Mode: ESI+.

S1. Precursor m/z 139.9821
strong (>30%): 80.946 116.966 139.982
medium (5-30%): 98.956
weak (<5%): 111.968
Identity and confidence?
Likely inorganic or metal-containing ion. RT 140 s.

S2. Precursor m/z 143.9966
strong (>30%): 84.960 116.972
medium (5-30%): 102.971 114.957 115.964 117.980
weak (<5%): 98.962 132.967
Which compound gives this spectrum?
Likely inorganic or metal-containing ion. RT 142 s.

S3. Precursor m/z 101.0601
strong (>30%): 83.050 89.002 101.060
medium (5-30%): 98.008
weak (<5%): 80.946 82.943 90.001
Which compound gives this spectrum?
Likely formula C5H8O2 ([M+H]+, ion C5H9O2+). RT 143 s.
Candidates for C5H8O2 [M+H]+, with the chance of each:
- Glutaraldehyde, O=CCCCC=O, p=14%
- 3,3-Dimethylacrylic acid, CC(C)=CC(=O)O, p=3%
- other, p=83%

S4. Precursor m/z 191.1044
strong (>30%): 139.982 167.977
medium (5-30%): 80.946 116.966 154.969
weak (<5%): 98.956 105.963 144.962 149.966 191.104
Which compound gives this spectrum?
Likely inorganic or metal-containing ion. RT 143 s.

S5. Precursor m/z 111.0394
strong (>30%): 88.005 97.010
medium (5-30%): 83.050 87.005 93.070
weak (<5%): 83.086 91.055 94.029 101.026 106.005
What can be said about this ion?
Unassigned. RT 144 s.

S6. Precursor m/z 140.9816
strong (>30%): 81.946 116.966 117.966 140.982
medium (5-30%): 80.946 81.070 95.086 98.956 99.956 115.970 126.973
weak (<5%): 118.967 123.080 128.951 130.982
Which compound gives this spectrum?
Likely inorganic or metal-containing ion. RT 145 s.

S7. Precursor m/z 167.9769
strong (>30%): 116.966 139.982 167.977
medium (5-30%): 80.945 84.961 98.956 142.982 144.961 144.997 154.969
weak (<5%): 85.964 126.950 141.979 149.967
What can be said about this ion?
Likely inorganic or metal-containing ion. RT 146 s.

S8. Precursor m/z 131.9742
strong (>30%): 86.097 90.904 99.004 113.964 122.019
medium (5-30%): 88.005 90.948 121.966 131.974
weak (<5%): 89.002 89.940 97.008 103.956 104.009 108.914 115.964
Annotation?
Likely inorganic or metal-containing ion. RT 146 s.

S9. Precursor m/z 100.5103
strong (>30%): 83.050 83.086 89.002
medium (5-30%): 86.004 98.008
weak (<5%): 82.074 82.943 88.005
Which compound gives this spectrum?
No annotation. RT 149 s.

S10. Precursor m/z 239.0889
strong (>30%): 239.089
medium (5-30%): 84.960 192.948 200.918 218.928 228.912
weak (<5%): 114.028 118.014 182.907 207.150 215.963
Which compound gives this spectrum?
Likely inorganic or metal-containing ion. RT 151 s.

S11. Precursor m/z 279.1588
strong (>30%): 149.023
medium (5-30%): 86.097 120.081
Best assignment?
Small ions: 120.081 C8H10N+, 86.097 C5H12N+. RT 152 s.

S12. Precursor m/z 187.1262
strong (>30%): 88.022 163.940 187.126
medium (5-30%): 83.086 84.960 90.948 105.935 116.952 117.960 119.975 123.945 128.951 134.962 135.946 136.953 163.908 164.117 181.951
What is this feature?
Ion formula probably C9H19N2S+. This scan alone may not settle the call. RT 153 s.

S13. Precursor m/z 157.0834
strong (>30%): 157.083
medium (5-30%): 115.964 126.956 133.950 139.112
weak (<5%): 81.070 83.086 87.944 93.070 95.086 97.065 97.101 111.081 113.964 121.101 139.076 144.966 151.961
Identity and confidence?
Unknown. RT 154 s.

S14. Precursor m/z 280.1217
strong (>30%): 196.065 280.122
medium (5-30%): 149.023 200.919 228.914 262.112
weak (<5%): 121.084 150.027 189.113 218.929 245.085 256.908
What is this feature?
Ion formula probably C12H18N5OS+. This scan alone may not settle the call. RT 155 s.
Candidates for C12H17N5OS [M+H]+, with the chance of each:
- CSc1nc(NCC=C(C)CO)c2c(ncn2C)n1, p=12%
- CSc1nc(NCC=C(C)CO)c2ncn(C)c2n1 (in silico), p=4%
- CSc1nc(N(C)CC=C(C)CO)c2[nH]cnc2n1 (in silico), p=3%
- other, p=81%

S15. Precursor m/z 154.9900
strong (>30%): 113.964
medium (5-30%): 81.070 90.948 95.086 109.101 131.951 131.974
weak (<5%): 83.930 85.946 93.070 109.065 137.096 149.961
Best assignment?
Probably not a sample metabolite as such: iron adduct ion, FeC4H7N2O+. RT 156 s.

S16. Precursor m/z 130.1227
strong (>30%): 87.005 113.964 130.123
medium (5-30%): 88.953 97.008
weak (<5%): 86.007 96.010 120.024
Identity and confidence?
Ion formula probably C7H16NO+. This scan alone may not settle the call. Some main peaks are unassigned, so the spectrum may be mixed. RT 157 s.

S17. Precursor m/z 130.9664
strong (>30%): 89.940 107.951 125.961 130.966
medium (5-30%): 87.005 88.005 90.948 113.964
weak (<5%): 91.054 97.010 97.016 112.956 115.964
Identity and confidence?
Likely inorganic or metal-containing ion. RT 157 s.

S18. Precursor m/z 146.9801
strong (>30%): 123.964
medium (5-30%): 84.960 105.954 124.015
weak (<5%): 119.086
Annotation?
Likely inorganic or metal-containing ion. RT 157 s.

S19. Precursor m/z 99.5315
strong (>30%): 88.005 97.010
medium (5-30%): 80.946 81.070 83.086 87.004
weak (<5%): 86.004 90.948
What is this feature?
Unknown. RT 158 s.

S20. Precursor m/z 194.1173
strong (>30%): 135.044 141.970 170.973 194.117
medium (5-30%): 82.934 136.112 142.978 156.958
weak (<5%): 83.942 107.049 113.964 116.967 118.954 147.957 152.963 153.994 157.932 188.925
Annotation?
Ion formula C11H16NO2+; adduct and structure open. This scan alone may not settle the call. RT 158 s.

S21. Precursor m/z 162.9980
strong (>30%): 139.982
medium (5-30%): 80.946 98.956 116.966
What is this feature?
Likely inorganic or metal-containing ion. RT 160 s.

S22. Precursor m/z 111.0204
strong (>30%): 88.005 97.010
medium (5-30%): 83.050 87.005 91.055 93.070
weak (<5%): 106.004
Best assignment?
No annotation. RT 163 s.

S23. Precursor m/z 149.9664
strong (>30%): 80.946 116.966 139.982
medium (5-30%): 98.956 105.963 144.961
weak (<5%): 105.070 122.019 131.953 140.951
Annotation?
Likely inorganic or metal-containing ion. RT 163 s.

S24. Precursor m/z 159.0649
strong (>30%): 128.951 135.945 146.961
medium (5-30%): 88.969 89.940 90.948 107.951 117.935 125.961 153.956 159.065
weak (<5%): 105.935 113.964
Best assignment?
Likely inorganic or metal-containing ion. RT 165 s.

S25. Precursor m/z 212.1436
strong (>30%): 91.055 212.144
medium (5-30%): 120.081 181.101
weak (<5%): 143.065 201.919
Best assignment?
Tentatively dibemethine, CN(Cc1ccccc1)Cc1ccccc1 or a related isomer (C15H17N, [M+H]+). RT 166 s.
Candidates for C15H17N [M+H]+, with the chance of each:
- dibemethine, CN(Cc1ccccc1)Cc1ccccc1, p=46%
- other, p=54%

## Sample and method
Sample origin: Streptomyces albus
MS platform: Q Exactive
Preparation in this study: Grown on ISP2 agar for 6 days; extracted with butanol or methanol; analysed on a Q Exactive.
Sample metadata: strain: ATCC 21838; time: 6 days; medium: ISP2 agar
Project: Streptomyces albus ATCC 21838
